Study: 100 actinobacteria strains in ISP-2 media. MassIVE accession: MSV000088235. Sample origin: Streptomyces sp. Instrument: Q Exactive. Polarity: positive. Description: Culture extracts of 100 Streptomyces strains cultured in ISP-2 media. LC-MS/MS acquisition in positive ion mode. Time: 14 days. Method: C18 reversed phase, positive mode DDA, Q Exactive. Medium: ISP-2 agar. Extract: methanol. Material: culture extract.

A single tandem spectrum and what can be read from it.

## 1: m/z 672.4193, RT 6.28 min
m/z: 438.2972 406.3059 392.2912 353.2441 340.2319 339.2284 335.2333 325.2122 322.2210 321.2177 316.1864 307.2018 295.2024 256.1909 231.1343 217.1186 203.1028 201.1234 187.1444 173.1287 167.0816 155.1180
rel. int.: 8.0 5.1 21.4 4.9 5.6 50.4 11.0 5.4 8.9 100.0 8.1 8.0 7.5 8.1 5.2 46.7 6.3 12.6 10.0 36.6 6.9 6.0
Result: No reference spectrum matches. No formula scored well. By mass alone: 167.0816 C8H11N2O2+, 155.1180 C8H15N2O+.
